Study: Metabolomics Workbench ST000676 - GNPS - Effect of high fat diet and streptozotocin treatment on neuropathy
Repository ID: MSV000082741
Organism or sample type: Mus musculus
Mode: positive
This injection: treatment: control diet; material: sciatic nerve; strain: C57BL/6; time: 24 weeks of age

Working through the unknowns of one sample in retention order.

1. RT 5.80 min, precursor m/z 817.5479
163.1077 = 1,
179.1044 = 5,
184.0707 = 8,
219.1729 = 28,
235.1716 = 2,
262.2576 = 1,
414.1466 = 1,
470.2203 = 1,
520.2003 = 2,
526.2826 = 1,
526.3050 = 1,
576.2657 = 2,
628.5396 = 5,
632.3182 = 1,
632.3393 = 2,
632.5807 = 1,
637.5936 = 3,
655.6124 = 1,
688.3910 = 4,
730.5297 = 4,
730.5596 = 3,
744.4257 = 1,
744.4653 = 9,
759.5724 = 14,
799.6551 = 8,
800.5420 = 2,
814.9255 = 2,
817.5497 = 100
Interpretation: The ion is C48H73N4O7+. Likely class: Benzene and substituted derivatives. This scan alone may not settle the call. Estimated probability 0.91.
Peak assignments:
- m/z 817.5497 precursor
- m/z 744.4653 C45H64N2O7+•
- m/z 688.3910 C40H54N3O7+
- m/z 576.2657 C32H38N3O7+
- m/z 526.3050 C33H40N3O3+
- m/z 414.1466 C29H20NO2+
- m/z 219.1729 C15H23O+
- m/z 184.0707 C7H10N3O3+
- m/z 179.1044 C9H13N3O+•
- m/z 163.1077 C6H15N2O3+
Ranked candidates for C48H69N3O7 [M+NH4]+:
- CC(C)(C)c1cc(Cn2c(=O)n(Cc3cc(C(C)(C)C)c(O)c(C(C)(C)C)c3)c(=O)n(Cc3cc(C(C)(C)C)c(O)c(C(C)(C)CO)c3)c2=O)cc(C(C)(C)C)c1O (in silico), p=0.07
- CC(C)(C)c1cc(Cn2c(=O)n(Cc3cc(C(C)(C)C)c(O)c(C(C)(C)C)c3)c(=O)n(Cc3cc(C(C)(C)C)c(O)c(C(C)(C)C)c3O)c2=O)cc(C(C)(C)C)c1O (in silico), p=0.05
- something else, p=0.88

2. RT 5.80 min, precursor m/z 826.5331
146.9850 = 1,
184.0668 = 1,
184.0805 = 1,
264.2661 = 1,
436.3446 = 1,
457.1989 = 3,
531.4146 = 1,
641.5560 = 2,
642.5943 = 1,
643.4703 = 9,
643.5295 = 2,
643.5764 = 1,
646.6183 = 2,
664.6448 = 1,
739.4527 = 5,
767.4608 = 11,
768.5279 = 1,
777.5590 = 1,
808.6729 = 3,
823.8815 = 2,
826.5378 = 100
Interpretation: C46H78NNaO8P+; most likely C46H78NO8P as [M+Na]+. No structure assigned. Likely class: Glycerophospholipids. This scan alone may not settle the call. Estimated probability 0.88.
Peak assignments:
- m/z 826.5378 precursor
- m/z 767.4608 C43H69NaO8P+ loss of C3H9N
- m/z 739.4527 C41H67NNaO7P+•
- m/z 643.5764 C44H76NaO+
- m/z 642.5943 C44H77NNa+
- m/z 457.1989 C22H34O8P+

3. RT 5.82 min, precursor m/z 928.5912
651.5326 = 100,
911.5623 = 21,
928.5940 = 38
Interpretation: Tentatively the lipid PI 40:6 (C49H83O13P, [M+NH4]+). Estimated probability 0.58.
Peak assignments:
- m/z 928.5940 precursor
- m/z 911.5623 C49H84O13P+ loss of NH3

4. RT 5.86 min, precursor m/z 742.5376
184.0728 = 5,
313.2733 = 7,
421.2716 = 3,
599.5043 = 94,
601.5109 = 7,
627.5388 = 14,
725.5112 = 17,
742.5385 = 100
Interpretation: Tentative composition C41H77NO8P+. Estimated probability 0.89.
Peak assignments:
- m/z 742.5385 precursor
- m/z 725.5112 C41H74O8P+ loss of NH3
- m/z 599.5043 C39H67O4+
- m/z 313.2733 C19H37O3+
- m/z 184.0728 C5H15NO4P+

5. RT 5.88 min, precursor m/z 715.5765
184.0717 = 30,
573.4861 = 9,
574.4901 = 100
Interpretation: Tentative composition C40H80N2O6P+.

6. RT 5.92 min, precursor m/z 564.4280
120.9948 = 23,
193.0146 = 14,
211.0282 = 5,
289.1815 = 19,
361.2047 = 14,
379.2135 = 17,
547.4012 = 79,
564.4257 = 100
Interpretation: Tentatively Propanoic acid, 3,3'-sulfonylbis-, didodecyl ester, CCCCCCCCCCCCOC(=O)CCS(=O)(=O)CCC(=O)OCCCCCCCCCCCC or a related isomer (C30H58O6S, [M+NH4]+). Estimated probability 0.61.
Peak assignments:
- m/z 564.4257 precursor
- m/z 547.4012 C30H59O6S+ loss of NH3
- m/z 379.2135 C18H35O6S+
- m/z 289.1815 C15H29O3S+
- m/z 120.9948 C3H5O3S+
Ranked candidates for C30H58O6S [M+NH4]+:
- Propanoic acid, 3,3'-sulfonylbis-, didodecyl ester, CCCCCCCCCCCCOC(=O)CCS(=O)(=O)CCC(=O)OCCCCCCCCCCCC, p=0.61
- something else, p=0.39

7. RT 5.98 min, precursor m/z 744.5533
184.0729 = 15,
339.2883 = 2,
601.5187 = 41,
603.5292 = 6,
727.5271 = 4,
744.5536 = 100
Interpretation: Tentative composition C41H79NO8P+. Likely class: Glycerophospholipids. Estimated probability 0.77.
Peak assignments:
- m/z 744.5536 precursor
- m/z 727.5271 C41H76O8P+ loss of NH3
- m/z 603.5292 C39H71O4+
- m/z 601.5187 C39H69O4+
- m/z 339.2883 C21H39O3+
- m/z 184.0729 C5H15NO4P+

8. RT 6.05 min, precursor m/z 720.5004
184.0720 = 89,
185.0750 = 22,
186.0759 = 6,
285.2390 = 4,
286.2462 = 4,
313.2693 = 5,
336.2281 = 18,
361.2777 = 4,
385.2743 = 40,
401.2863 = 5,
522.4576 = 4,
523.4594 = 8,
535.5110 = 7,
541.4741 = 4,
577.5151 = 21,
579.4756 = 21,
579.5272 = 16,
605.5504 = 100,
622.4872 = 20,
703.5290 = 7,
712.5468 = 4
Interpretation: The ion is C41H71NO7P+. Likely class: Glycerophospholipids. Estimated probability 0.91.
Peak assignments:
- m/z 579.4756 C39H63O3+
- m/z 577.5151 C37H69O4+
- m/z 336.2281 C16H35NO4P+
- m/z 184.0720 C5H15NO4P+

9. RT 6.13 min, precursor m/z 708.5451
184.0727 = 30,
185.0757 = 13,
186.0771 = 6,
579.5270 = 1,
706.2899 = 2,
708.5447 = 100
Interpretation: Likely the lipid PC 30:0 (C38H76NO8P, [M+H]+). What was isolated is the M+2 isotope of that ion. Estimated probability 0.87.

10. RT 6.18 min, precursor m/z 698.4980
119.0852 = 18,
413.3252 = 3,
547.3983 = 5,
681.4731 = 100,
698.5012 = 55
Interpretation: Tentative composition C42H68NO7+. Estimated probability 0.58.
Peak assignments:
- m/z 698.5012 precursor
- m/z 681.4731 C42H65O7+ loss of NH3
- m/z 547.3983 C33H55O6+
- m/z 119.0852 C9H11+
Ranked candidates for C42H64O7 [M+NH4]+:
- CCCCCCCCCCCCCCCCCC(=O)OCC(O)C1OC(c2ccc(C)c(C)c2)OC2COC(c3ccc(C)c(C)c3)OC21, p=0.14
- something else, p=0.86

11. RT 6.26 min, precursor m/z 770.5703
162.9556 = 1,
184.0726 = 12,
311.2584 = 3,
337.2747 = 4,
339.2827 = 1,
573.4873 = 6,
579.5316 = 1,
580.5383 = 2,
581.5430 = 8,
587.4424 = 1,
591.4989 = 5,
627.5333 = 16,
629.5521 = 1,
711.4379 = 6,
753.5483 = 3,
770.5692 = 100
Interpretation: Tentative composition C43H81NO8P+. This scan alone may not settle the call. Estimated probability 0.64.
Peak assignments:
- m/z 770.5692 precursor
- m/z 627.5333 C41H71O4+
- m/z 579.5316 C37H71O4+
- m/z 573.4873 C37H65O4+
- m/z 311.2584 C19H35O3+
- m/z 184.0726 C5H15NO4P+

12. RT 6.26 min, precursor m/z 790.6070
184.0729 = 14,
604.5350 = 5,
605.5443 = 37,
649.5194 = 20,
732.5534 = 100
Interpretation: Tentative composition C42H85N3O8P+. Another ion of the same compound would help confirm this. Estimated probability 0.61.
Peak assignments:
- m/z 732.5534 C40H79NO8P+ loss of C2H6N2
- m/z 184.0729 C5H15NO4P+

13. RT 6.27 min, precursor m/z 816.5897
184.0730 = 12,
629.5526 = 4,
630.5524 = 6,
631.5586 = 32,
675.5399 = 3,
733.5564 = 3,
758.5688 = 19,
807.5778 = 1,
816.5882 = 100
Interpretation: C48H83NO7P+; most likely C48H82NO7P as [M+H]+. No structure assigned. Likely class: Glycerophospholipids. This scan alone may not settle the call. Estimated probability 0.89.
Peak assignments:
- m/z 816.5882 precursor
- m/z 733.5564 C47H76NO3P+•
- m/z 630.5524 C37H77NO4P+
- m/z 629.5526 C44H71NO+•
- m/z 184.0730 C5H15NO4P+

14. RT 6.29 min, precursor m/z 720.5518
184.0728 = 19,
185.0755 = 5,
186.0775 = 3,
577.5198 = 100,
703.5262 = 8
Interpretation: Tentatively 1-palmitoyl-2-oleoyl-glycero-3-phosphoethanol, CCCCCCCCC=CCCCCCCCC(=O)OC(COC(=O)CCCCCCCCCCCCCCC)COP(=O)(O)OCC or a related isomer (C39H75O8P, [M+NH4]+). Likely class: Glycerophospholipids. Estimated probability 0.57.
Peak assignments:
- m/z 703.5262 C39H76O8P+ loss of NH3
- m/z 577.5198 C37H69O4+
- m/z 184.0728 C5H15NO4P+
Ranked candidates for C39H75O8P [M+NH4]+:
- 1-palmitoyl-2-oleoyl-glycero-3-phosphoethanol, CCCCCCCCC=CCCCCCCCC(=O)OC(COC(=O)CCCCCCCCCCCCCCC)COP(=O)(O)OCC, p=0.57
- CCCCCCC=CCCCCCCCC(=O)OC(COC(=O)CCCCCCCCCCCCCCCCC)COP(=O)(O)OCC, p=0.07
- CCCCCCCC=CCCCCCCCC(=O)OC(COC(=O)CCCCCCCCCCCCCCCC)COP(=O)(O)OCC, p=0.06
- CCCCCCCCCC=CCCCCCCCC(=O)OC(COC(=O)CCCCCCCCCCCCCC)COP(=O)(O)OCC, p=0.04
- CCCCCCCCC=CCCCCCCCCCC(=O)OC(COC(=O)CCCCCCCCCCCCC)COP(=O)(O)OCC, p=0.04
- something else, p=0.22

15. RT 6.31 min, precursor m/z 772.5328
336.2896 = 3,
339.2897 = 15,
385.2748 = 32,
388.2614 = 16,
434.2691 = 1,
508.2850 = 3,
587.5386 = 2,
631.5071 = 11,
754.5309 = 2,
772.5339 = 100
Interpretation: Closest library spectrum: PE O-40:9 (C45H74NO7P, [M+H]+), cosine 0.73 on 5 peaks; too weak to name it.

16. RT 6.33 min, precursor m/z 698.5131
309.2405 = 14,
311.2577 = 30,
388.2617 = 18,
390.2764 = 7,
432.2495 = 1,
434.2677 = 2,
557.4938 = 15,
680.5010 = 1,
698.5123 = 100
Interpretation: Tentatively the lipid PE O-34:4 (C39H72NO7P, [M+H]+). Estimated probability 0.51.
Peak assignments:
- m/z 698.5123 precursor
- m/z 680.5010 C39H71NO6P+ loss of H2O
- m/z 557.4938 C37H65O3+
- m/z 434.2677 C21H41NO6P+
- m/z 390.2764 C20H41NO4P+
- m/z 388.2617 C20H39NO4P+
- m/z 311.2577 C19H35O3+
- m/z 309.2405 C19H33O3+

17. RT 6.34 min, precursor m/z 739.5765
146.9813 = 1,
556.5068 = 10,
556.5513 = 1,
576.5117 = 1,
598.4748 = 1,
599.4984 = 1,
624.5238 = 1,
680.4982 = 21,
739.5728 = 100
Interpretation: C40H81N2NaO6P+; most likely C40H81N2O6P as [M+Na]+. No structure assigned. Likely class: Sphingolipids. Estimated probability 0.87.
Peak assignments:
- m/z 739.5728 precursor
- m/z 680.4982 C37H72NNaO6P+ loss of C3H9N

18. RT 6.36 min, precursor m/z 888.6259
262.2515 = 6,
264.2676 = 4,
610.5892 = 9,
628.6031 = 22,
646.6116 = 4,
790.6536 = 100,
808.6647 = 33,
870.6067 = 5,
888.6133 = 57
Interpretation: Tentatively the lipid SHexCer 42:3;O2 (C48H89NO11S, [M+H]+). Estimated probability 0.99.
Peak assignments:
- m/z 888.6133 precursor
- m/z 870.6067 C48H88NO10S+ loss of H2O
- m/z 808.6647 C48H90NO8+ loss of SO3
- m/z 790.6536 C48H88NO7+ loss of H2O4S
- m/z 610.5892 C42H76NO+
- m/z 264.2676 C18H34N+
- m/z 262.2515 C18H32N+

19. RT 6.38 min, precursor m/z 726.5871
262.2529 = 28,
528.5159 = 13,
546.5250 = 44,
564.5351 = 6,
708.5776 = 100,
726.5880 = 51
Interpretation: Tentatively the lipid HexCer 36:2;O2 (C42H79NO8, [M+H]+). Estimated probability 0.63.
Peak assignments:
- m/z 726.5880 precursor
- m/z 708.5776 C42H78NO7+ loss of H2O
- m/z 564.5351 C36H70NO3+
- m/z 546.5250 C36H68NO2+
- m/z 262.2529 C18H32N+
